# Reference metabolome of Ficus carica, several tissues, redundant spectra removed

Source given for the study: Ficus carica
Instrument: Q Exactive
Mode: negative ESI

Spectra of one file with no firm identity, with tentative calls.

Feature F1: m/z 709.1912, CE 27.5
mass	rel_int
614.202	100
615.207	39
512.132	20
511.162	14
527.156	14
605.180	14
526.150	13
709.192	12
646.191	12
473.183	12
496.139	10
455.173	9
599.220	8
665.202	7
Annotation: No annotation.

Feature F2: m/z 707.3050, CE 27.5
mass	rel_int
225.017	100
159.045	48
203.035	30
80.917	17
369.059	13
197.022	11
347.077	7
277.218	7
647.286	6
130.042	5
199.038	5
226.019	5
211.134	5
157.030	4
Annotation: Formula candidates: C32H52O15P- 0.52. Top candidate: [M-H]- of C32H53O15P. Under C32H52O15P-: assigned ions: 647.286 C30H48O13P-, 369.059 C12H18O11P-, 347.077 C17H15O8-, 277.218 C18H29O2-, 225.017 C6H10O7P-, 211.134 C12H19O3-, 203.035 C11H7O4-, 199.038 C5H12O6P-, 197.022 C5H10O6P-, 159.045 C10H7O2-.

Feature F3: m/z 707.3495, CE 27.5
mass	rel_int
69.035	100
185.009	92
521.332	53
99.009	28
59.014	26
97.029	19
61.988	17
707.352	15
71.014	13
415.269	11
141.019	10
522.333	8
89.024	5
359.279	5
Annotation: Best ion formula, uncertain: C33H55O16-.
Fragment ions: 59.014 C2H3O2-; 69.035 C4H5O-; 71.014 C3H3O2-; 89.024 C3H5O3-; 97.029 C5H5O2-; 99.009 C4H3O3-; 141.019 C6H5O4-; 185.009 C7H5O6-; 707.352 C33H55O16- precursor

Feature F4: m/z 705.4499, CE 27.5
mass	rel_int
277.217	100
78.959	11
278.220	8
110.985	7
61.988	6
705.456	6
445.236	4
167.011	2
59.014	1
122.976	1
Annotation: Likely CCC=CCC=CCC=CCCCCCCCC(=O)OCC(COP(=O)(O)OC)OC(=O)CCCCCCCC=CCC=CCC=CCC or a close isomer (C40H67O8P, [M-H]-). Likely class: Glycerophospholipids.
Candidates for C40H67O8P [M-H]-, with the chance of each: CCC=CCC=CCC=CCCCCCCCC(=O)OCC(COP(=O)(O)OC)OC(=O)CCCCCCCC=CCC=CCC=CCC 0.73; CCC=CCC=CCC=CCC=CCCCCCCC(=O)OC(COC(=O)CCCCCCCC=CCC=CCCC)COP(=O)(O)OC 0.04; other 0.23
Fragment ions: 78.959 O3P-; 110.985 CH4O4P-; 277.217 C18H29O2-; 445.236 C22H38O7P-; 705.456 C40H66O8P- precursor

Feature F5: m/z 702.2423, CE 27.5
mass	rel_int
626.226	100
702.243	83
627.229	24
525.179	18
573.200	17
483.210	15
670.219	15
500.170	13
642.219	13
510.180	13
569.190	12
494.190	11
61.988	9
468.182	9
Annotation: Precursor loses CH4O to 670.219, C5H7NO3 to 573.200.

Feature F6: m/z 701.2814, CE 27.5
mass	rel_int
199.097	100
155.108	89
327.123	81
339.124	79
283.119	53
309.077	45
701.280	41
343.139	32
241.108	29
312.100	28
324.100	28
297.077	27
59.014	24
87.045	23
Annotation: Best ion formula, uncertain: C36H45O14-.
Fragment ions: 59.014 C2H3O2-; 87.045 C4H7O2-; 155.108 C9H15O2-; 199.097 C10H15O4-; 241.108 C12H17O5-; 283.119 C14H19O6-; 297.077 C17H13O5-; 309.077 C18H13O5-; 312.100 C18H16O5-•; 324.100 C19H16O5-•; 327.123 C19H19O5-; 339.124 C20H19O5-; 701.280 C36H45O14- precursor

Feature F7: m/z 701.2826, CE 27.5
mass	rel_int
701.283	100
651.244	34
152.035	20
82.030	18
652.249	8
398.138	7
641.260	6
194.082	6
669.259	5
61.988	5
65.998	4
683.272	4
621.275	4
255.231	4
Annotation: Precursor loses H2O to 683.272. Low-mass fragments fit 152.035 C7H6NO3-, 82.030 C4H4NO-.

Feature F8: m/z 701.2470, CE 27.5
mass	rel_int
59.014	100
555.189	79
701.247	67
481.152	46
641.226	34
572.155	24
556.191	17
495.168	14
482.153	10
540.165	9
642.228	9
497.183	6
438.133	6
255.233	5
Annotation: Formula candidates: C34H39F2N4O8S- 0.81. Top candidate: [M-H]- of C34H40F2N4O8S. Under C34H39F2N4O8S-: peaks explained: 641.226 C32H35F2N4O6S-, 572.155 C32H27FNO6S-, 255.233 C16H31O2-, 59.014 C2H3O2-. Precursor loses C2H4O2 to 641.226, C6H10O4 to 555.189.

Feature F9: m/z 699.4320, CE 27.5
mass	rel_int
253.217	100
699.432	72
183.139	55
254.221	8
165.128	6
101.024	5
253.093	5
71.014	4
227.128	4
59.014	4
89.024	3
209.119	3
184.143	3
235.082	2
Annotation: Low-mass fragments fit 165.128 C11H17O-, 101.024 C4H5O3-.

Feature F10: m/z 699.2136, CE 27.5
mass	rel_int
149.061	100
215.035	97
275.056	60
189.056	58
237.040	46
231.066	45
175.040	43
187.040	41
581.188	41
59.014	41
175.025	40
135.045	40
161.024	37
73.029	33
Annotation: Low-mass fragments fit 73.029 C3H5O2-, 59.014 C2H3O2-.

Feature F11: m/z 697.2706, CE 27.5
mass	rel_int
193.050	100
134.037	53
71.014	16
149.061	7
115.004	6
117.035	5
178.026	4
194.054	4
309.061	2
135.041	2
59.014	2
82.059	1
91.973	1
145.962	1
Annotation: Low-mass fragments fit 115.004 C4H3O4-, 71.014 C3H3O2-.

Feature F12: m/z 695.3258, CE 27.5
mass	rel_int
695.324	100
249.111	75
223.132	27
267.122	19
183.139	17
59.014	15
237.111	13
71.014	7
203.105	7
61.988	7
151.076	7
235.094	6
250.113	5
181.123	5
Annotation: Low-mass fragments fit 71.014 C3H3O2-, 59.014 C2H3O2-.

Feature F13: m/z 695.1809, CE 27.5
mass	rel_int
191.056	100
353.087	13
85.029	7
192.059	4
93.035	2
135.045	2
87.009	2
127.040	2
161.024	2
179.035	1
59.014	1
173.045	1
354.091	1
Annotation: Ion C31H35O18-, likely [M-H]- of C31H36O18; structure open.
Fragment ions: 85.029 C4H5O2-; 191.056 C7H11O6-; 353.087 C16H17O9-

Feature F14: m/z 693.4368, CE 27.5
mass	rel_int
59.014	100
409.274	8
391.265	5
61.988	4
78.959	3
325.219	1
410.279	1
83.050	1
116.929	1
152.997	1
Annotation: Best ion formula, uncertain: C42H61O8-.
Fragment ions: 59.014 C2H3O2-; 391.265 C27H35O2-; 409.274 C27H37O3-

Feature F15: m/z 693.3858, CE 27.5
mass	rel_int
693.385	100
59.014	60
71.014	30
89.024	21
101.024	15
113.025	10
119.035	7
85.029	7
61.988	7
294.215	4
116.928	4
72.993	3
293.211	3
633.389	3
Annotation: Best ion formula, uncertain: C37H57O12-.
Fragment ions: 59.014 C2H3O2-; 71.014 C3H3O2-; 72.993 C2HO3-; 85.029 C4H5O2-; 89.024 C3H5O3-; 101.024 C4H5O3-; 113.025 C5H5O3-; 119.035 C4H7O4-; 693.385 C37H57O12- precursor

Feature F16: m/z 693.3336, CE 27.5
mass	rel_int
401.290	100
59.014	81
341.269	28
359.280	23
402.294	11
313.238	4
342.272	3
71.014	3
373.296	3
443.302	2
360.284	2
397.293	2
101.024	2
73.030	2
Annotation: Best ion formula, uncertain: C32H53O16-.
Fragment ions: 59.014 C2H3O2-; 341.269 C20H37O4-; 359.280 C20H39O5-; 401.290 C22H41O6-

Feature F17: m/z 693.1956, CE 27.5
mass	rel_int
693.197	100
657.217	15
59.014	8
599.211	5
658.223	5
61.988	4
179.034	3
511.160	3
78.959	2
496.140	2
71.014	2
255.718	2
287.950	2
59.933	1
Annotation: Low-mass fragments fit 71.014 C3H3O2-, 59.014 C2H3O2-.

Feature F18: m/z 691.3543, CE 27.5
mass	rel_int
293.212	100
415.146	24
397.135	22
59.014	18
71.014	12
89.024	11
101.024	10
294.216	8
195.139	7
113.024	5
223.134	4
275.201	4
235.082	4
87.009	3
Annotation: Best ion formula, uncertain: C33H55O15-.
Fragment ions: 59.014 C2H3O2-; 71.014 C3H3O2-; 89.024 C3H5O3-; 101.024 C4H5O3-; 113.024 C5H5O3-; 195.139 C12H19O2-; 223.134 C13H19O3-; 293.212 C18H29O3-; 397.135 C15H25O12-; 415.146 C15H27O13-

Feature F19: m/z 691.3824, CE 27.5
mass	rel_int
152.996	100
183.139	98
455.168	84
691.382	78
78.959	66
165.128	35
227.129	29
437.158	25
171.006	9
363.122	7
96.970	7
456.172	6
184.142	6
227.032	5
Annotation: Best ion formula, uncertain: C34H60O12P-.
Fragment ions: 78.959 O3P-; 96.970 H2O4P-; 152.996 C3H6O5P-; 165.128 C11H17O-; 171.006 C3H8O6P-; 183.139 C11H19O2-; 227.129 C12H19O4-; 363.122 C15H24O8P-; 437.158 C18H30O10P-; 455.168 C18H32O11P-; 691.382 C34H60O12P- precursor

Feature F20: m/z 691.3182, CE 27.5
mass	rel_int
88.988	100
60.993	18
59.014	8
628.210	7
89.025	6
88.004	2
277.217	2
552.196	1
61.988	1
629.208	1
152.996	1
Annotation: Formula candidates: C45H43N2O5- 0.08. Low-mass fragments fit 89.025 C3H5O3-, 59.014 C2H3O2-.

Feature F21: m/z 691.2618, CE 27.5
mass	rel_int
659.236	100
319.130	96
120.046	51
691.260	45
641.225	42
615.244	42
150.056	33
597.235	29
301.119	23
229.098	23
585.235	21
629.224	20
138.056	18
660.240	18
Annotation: Formula candidates: C35H39N4O11- 0.26. Precursor loses CH4O to 659.236. Low-mass fragments fit 150.056 C8H8NO2-, 138.056 C7H8NO2-.

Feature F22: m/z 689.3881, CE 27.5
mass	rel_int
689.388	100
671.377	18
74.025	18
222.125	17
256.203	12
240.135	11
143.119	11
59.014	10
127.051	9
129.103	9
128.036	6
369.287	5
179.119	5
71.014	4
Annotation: Best ion formula, uncertain: C34H53N6O9-.
Fragment ions: 59.014 C2H3O2-; 71.014 C3H3O2-; 74.025 C2H4NO2-; 127.051 C5H7N2O2-; 128.036 C5H6NO3-; 129.103 C6H13N2O-; 143.119 C7H15N2O-; 179.119 C10H15N2O-; 222.125 C11H16N3O2-; 240.135 C11H18N3O3-; 256.203 C13H26N3O2-; 369.287 C19H37N4O3-; 671.377 C34H51N6O8- (H2O lost); 689.388 C34H53N6O9- precursor

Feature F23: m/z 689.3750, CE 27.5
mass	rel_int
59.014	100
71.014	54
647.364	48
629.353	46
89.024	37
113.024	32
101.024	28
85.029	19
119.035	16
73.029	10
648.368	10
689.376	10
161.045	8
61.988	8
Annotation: Best ion formula, uncertain: C34H57O14-.
Fragment ions: 59.014 C2H3O2-; 71.014 C3H3O2-; 73.029 C3H5O2-; 85.029 C4H5O2-; 89.024 C3H5O3-; 101.024 C4H5O3-; 113.024 C5H5O3-; 119.035 C4H7O4-; 161.045 C6H9O5-; 647.364 C32H55O13- (C2H2O lost); 689.376 C34H57O14- precursor

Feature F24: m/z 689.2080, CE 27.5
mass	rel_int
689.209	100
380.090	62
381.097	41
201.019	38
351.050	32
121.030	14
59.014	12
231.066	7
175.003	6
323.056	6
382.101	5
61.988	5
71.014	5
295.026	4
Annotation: Best ion formula, uncertain: C33H37O16-.
Fragment ions: 59.014 C2H3O2-; 71.014 C3H3O2-; 121.030 C7H5O2-; 231.066 C13H11O4-; 323.056 C18H11O6-; 380.090 C21H16O7-•; 689.209 C33H37O16- precursor

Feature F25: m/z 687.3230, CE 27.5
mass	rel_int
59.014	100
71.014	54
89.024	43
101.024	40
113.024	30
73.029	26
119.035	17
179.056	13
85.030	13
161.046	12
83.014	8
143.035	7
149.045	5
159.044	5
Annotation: Ion C33H51O15-, likely [M-H]- of C33H52O15; structure open.
Fragment ions: 59.014 C2H3O2-; 71.014 C3H3O2-; 73.029 C3H5O2-; 83.014 C4H3O2-; 85.030 C4H5O2-; 89.024 C3H5O3-; 101.024 C4H5O3-; 113.024 C5H5O3-; 119.035 C4H7O4-; 143.035 C6H7O4-; 149.045 C5H9O5-; 161.046 C6H9O5-; 179.056 C6H11O6-

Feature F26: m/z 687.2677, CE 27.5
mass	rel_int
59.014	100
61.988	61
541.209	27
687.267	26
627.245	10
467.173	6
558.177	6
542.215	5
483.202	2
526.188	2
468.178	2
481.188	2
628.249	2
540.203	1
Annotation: Formula candidates: C36H39N4O10- 0.29. Precursor loses C6H10O4 to 541.209. Low-mass fragments fit 59.014 C2H3O2-.

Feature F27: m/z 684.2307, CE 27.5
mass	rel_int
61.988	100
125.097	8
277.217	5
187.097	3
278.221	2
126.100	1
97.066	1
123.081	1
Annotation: Formula candidates: C34H38NO14- 0.69. Under C34H38NO14-: fragments: 277.217 C18H29O2-, 125.097 C8H13O-.

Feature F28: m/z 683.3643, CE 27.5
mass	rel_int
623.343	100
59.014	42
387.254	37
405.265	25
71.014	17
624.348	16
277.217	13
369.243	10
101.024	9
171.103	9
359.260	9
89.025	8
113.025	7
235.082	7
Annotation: Precursor loses C2H4O2 to 623.343. Low-mass fragments fit 171.103 C9H15O3-, 113.025 C5H5O3-, 101.024 C4H5O3-, 89.025 C3H5O3-, 71.014 C3H3O2-, 59.014 C2H3O2-.

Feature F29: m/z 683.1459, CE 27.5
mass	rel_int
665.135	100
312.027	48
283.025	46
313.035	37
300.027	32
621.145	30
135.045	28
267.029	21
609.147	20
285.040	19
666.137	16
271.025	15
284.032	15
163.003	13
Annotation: Ion C29H31O19-, likely [M-H]- of C29H32O19; structure open.
Fragment ions: 135.045 C8H7O2-; 284.032 C15H8O6-•; 300.027 C15H8O7-•; 609.147 C27H29O16- (C2H2O3 lost); 621.145 C28H29O16- (CH2O3 lost); 665.135 C29H29O18- (H2O lost)
